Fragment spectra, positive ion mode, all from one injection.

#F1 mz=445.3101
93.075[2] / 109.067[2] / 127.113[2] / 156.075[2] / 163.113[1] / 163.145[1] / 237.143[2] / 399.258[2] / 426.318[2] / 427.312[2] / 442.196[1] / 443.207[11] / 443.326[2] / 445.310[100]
Tentative composition C22H46NaO7+. Another ion of the same compound would help confirm this. RT = 357 s

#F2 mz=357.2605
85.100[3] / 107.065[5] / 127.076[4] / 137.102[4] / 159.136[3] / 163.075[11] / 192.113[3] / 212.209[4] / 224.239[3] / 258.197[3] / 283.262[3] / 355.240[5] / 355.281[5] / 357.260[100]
Tentative composition C18H38NaO5+. Another ion of the same compound would help confirm this. RT = 357 s

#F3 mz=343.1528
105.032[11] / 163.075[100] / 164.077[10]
Tentatively Di(propylene glycol) dibenzoate, CC(COCC(C)OC(=O)c1ccccc1)OC(=O)c1ccccc1 (C20H22O5, [M+H]+). Likely class: Benzene and substituted derivatives. RT = 357 s.
Annotated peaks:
- 163.075 = C10H11O2+
Candidates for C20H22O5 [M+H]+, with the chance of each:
- 61% Di(propylene glycol) dibenzoate, CC(COCC(C)OC(=O)c1ccccc1)OC(=O)c1ccccc1
- 11% 2-(2-benzoyloxypropoxy)propyl benzoate, CC(COC(=O)c1ccccc1)OCC(C)OC(=O)c1ccccc1
- 10% 3-(3-benzoyloxypropoxy)propyl benzoate, O=C(OCCCOCCCOC(=O)c1ccccc1)c1ccccc1
- 9% 2-(1-benzoyloxypropan-2-yloxy)propyl benzoate, CC(COC(=O)c1ccccc1)OC(C)COC(=O)c1ccccc1
- 9% something else

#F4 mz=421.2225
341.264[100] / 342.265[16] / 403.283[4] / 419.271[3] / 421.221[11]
[M+Na]+ of C18H38O7S; a weak lead is 2-[2-(2-dodecoxyethoxy)ethoxy]ethyl hydrogen sulfate, CCCCCCCCCCCCOCCOCCOCCOS(=O)(=O)O or something close to it. Likely class: Organic sulfuric acids and derivatives. RT = 357 s.
Annotated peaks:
- 341.264 = C18H38NaO4+ (loss of SO3)
- 421.221 = C18H38NaO7S+ precursor
Candidates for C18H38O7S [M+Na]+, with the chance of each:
- 52% 2-[2-(2-dodecoxyethoxy)ethoxy]ethyl hydrogen sulfate, CCCCCCCCCCCCOCCOCCOCCOS(=O)(=O)O
- 48% something else

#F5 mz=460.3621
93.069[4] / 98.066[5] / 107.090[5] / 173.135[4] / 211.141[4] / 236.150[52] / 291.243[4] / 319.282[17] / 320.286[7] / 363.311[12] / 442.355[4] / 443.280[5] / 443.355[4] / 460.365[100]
Tentative composition C25H50NO6+. RT = 357 s.
Annotated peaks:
- 93.069 = C7H9+
- 236.150 = C10H22NO5+
- 319.282 = C18H39O4+
- 363.311 = C20H43O5+ (loss of C5H7NO)
- 442.355 = C25H48NO5+ (loss of H2O)
- 460.365 = C25H50NO6+ precursor

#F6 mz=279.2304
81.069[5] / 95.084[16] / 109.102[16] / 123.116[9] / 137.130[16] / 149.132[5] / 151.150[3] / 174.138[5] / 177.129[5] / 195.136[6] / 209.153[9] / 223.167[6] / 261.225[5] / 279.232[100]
A weak lead: FA 18:3, C18H30O2, [M+H]+. RT = 359 s.
Annotated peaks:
- 81.069 = C6H9+
- 95.084 = C7H11+
- 109.102 = C8H13+
- 123.116 = C9H15+
- 149.132 = C11H17+
- 195.136 = C12H19O2+ (loss of C6H12)
- 209.153 = C13H21O2+ (loss of C5H10)
- 223.167 = C14H23O2+ (loss of C4H8)
- 279.232 = C18H31O2+ precursor

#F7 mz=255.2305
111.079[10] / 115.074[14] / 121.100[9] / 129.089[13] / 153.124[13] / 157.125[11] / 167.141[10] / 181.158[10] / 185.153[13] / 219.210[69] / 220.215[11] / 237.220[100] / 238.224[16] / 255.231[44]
Likely formula C16H30O2 ([M+H]+, ion C16H31O2+). RT = 360 s.
Annotated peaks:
- 111.079 = C7H11O+
- 121.100 = C9H13+
- 167.141 = C11H19O+ (loss of C5H12O)
- 181.158 = C12H21O+ (loss of C4H10O)
- 185.153 = C11H21O2+ (loss of C5H10)
- 219.210 = C16H27+ (loss of 2 H2O)
- 237.220 = C16H29O+ (loss of H2O)
- 255.231 = C16H31O2+ precursor
Candidates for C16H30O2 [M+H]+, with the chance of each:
- 15% 5-hexadecanolide, CCCCCCCCCCCC1CCCC(=O)O1
- 6% 5-Dodecyldihydro-2(3H)-furanone, CCCCCCCCCCCCC1CCC(=O)O1
- 79% something else

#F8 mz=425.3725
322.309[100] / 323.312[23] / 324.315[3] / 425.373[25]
[M+H]+ of C25H48N2O3; a weak lead is CCCCCCCCC=CCCCCCCCC(=O)NCCC[N+](C)(C)CC(=O)[O-] or something close to it. RT = 360 s.
Annotated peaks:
- 322.309 = C21H40NO+
- 425.373 = C25H49N2O3+ precursor
Candidates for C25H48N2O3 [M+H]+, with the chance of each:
- 69% CCCCCCCCC=CCCCCCCCC(=O)NCCC[N+](C)(C)CC(=O)[O-]
- 31% something else

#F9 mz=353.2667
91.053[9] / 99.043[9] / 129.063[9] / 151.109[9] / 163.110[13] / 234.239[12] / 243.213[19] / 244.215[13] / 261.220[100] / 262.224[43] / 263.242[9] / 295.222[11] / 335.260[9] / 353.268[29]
Tentative composition C21H37O4+. RT = 361 s.
Annotated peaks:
- 91.053 = C7H7+
- 99.043 = C5H7O2+
- 163.110 = C11H15O+
- 261.220 = C18H29O+ (loss of C3H8O3)
- 335.260 = C21H35O3+ (loss of H2O)
- 353.268 = C21H37O4+ precursor

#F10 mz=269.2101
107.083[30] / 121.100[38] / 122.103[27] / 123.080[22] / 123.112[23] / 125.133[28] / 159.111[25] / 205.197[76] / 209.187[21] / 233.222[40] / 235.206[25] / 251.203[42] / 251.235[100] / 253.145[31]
Tentative composition C16H29O3+. Some main peaks are unassigned, so the spectrum may be mixed. RT = 362 s

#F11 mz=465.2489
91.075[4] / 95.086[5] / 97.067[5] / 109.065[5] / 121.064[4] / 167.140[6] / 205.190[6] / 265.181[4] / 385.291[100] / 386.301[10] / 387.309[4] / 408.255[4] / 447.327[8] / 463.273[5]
[M+Na]+ of C20H42O8S; a weak lead is CCCCCCCCCCCCOCCOCCOCCOCCOS(=O)(=O)O or something close to it. This scan alone may not settle the call. RT = 362 s.
Annotated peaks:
- 91.075 = C4H11O2+
- 95.086 = C7H11+
- 109.065 = C7H9O+
- 121.064 = C8H9O+
- 167.140 = C9H20NaO+
- 265.181 = C13H29O3S+
- 385.291 = C20H42NaO5+ (loss of SO3)
Candidates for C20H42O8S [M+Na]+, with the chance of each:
- 60% CCCCCCCCCCCCOCCOCCOCCOCCOS(=O)(=O)O
- 40% something else

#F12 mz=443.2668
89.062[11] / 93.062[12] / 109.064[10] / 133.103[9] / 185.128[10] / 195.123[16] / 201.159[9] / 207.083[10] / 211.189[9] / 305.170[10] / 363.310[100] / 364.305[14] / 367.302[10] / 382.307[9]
[M+H]+ of C20H42O8S; a weak lead is CCCCCCCCCCCCOCCOCCOCCOCCOS(=O)(=O)O or something close to it. This scan alone may not settle the call. RT = 363 s.
Annotated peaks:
- 109.064 = C7H9O+
- 133.103 = C7H17S+
- 195.123 = C8H19O5+
- 207.083 = C12H15OS+
- 363.310 = C20H43O5+ (loss of SO3)
Candidates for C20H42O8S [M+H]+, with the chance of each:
- 64% CCCCCCCCCCCCOCCOCCOCCOCCOS(=O)(=O)O
- 36% something else

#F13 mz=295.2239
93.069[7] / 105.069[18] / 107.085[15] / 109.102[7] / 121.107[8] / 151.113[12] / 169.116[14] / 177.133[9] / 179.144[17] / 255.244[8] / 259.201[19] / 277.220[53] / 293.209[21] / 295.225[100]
Tentative composition C18H31O3+. This scan alone may not settle the call. RT = 363 s

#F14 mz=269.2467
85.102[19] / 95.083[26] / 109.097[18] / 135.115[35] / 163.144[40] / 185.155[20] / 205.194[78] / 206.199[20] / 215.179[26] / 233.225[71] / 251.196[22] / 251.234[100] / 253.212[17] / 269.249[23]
The ion is C17H33O2+. RT = 363 s

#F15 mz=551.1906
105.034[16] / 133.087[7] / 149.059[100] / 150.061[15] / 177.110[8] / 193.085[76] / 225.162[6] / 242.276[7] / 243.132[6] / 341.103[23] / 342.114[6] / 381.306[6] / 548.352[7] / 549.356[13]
Likely formula C30H30O10 ([M+H]+, ion C30H31O10+). Likely class: Benzene and substituted derivatives. This scan alone may not settle the call. RT = 364 s.
Annotated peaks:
- 105.034 = C7H5O+
- 149.059 = C9H9O2+
- 177.110 = C8H17O4+
- 193.085 = C11H13O3+
- 225.162 = C17H21+
- 341.103 = C19H17O6+
Candidates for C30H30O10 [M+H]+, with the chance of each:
- 19% O=C(OCCOCCOC(=O)c1ccccc1C(=O)OCCOCCOC(=O)c1ccccc1)c1ccccc1 (in silico)
- 81% something else

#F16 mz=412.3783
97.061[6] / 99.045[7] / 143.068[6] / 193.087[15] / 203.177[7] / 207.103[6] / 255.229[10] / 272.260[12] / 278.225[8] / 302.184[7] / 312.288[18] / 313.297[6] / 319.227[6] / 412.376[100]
Tentative composition C25H50NO3+. RT = 364 s

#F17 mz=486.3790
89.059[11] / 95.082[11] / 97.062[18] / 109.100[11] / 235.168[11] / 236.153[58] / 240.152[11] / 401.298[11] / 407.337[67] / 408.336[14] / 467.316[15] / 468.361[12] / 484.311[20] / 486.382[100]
Tentative composition C27H52NO6+. This scan alone may not settle the call. RT = 364 s

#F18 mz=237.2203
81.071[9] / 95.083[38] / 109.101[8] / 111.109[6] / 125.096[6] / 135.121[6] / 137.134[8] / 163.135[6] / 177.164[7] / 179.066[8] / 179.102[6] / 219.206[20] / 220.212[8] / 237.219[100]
Likely formula C16H28O ([M+H]+, ion C16H29O+). RT = 365 s

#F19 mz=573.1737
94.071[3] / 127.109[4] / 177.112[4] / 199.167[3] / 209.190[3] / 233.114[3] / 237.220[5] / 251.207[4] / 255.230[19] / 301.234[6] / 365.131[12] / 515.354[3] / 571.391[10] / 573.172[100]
Tentative composition C30H30NaO10+. Another ion of the same compound would help confirm this. RT = 365 s

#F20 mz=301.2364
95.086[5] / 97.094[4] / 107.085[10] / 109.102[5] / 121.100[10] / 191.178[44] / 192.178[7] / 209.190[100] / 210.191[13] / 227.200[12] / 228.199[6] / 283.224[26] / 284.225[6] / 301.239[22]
Likely formula C17H32O4 ([M+H]+, ion C17H33O4+). Likely class: Glycerolipids. RT = 365 s.
Annotated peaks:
- 95.086 = C7H11+
- 107.085 = C8H11+
- 109.102 = C8H13+
- 121.100 = C9H13+
- 191.178 = C14H23+
- 209.190 = C14H25O+ (loss of C3H8O3)
- 227.200 = C14H27O2+ (loss of C3H6O2)
- 301.239 = C17H33O4+ precursor

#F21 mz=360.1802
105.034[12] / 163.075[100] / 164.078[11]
Tentatively Di(propylene glycol) dibenzoate, CC(COCC(C)OC(=O)c1ccccc1)OC(=O)c1ccccc1 (C20H22O5, [M+NH4]+). Likely class: Benzene and substituted derivatives. RT = 367 s.
Annotated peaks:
- 105.034 = C7H5O+
- 163.075 = C10H11O2+
Candidates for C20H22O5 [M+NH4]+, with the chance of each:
- 63% Di(propylene glycol) dibenzoate, CC(COCC(C)OC(=O)c1ccccc1)OC(=O)c1ccccc1
- 14% 2-(2-benzoyloxypropoxy)propyl benzoate, CC(COC(=O)c1ccccc1)OCC(C)OC(=O)c1ccccc1
- 6% 2-(1-benzoyloxypropan-2-yloxy)propyl benzoate, CC(COC(=O)c1ccccc1)OC(C)COC(=O)c1ccccc1
- 4% 3-(3-benzoyloxypropoxy)propyl benzoate, O=C(OCCCOCCCOC(=O)c1ccccc1)c1ccccc1
- 13% something else

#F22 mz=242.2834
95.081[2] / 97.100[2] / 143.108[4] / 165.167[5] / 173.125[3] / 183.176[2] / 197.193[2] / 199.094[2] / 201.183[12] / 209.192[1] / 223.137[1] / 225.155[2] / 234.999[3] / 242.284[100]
Tentative composition C16H36N+. RT = 369 s

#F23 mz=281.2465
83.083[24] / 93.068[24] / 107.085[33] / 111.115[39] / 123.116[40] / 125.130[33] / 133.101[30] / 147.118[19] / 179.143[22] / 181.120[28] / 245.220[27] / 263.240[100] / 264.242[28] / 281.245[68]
The ion is C18H33O2+. This scan alone may not settle the call. Some main peaks are unassigned, so the spectrum may be mixed. RT = 370 s

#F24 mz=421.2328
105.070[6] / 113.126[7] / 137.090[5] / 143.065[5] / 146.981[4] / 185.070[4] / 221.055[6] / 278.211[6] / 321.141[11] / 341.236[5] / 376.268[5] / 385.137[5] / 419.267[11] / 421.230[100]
Tentatively Tri(butoxyethyl)phosphate, CCCCOCCOP(=O)(OCCOCCCC)OCCOCCCC (C18H39O7P, [M+Na]+). RT = 371 s

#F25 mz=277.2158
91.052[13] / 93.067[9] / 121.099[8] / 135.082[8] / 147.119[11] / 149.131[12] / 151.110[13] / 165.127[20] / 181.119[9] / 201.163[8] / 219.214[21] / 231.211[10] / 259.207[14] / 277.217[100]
The ion is C18H29O2+. RT = 371 s

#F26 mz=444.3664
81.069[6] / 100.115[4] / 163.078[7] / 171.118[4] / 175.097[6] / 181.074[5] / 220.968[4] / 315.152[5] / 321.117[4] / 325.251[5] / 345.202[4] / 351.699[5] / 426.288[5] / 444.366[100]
Tentative composition C25H50NO5+. This scan alone may not settle the call. RT = 372 s

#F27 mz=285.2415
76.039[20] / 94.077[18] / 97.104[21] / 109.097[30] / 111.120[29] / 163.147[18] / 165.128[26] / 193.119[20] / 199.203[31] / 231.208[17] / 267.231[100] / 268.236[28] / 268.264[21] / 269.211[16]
The ion is C17H33O3+. Some main peaks are unassigned, so the spectrum may be mixed. RT = 373 s

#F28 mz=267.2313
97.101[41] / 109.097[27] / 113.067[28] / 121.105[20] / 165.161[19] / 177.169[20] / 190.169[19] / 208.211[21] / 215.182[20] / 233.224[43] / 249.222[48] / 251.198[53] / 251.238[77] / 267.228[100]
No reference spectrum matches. No formula scored well. Losses from the precursor: H2O to 249.222. Low-mass fragments fit 97.101 C7H13+. RT = 373 s

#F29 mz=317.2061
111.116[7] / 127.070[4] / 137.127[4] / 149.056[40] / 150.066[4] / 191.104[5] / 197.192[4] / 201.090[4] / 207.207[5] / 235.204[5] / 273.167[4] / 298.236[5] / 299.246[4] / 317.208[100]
Tentative composition C18H30NaO3+. This scan alone may not settle the call. RT = 374 s.
Annotated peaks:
- 111.116 = C8H15+
- 149.056 = C7H10NaO2+
- 191.104 = C10H16NaO2+
- 201.090 = C11H14NaO2+
- 317.208 = C18H30NaO3+ precursor

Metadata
Organism or sample type: Homo sapiens
Acquired on: maXis
Preparation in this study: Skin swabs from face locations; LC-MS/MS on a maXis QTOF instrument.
Material: facial skin swab
Treatment: Colgate facial cleanser
Time: day 1, 4 hours after first use
Data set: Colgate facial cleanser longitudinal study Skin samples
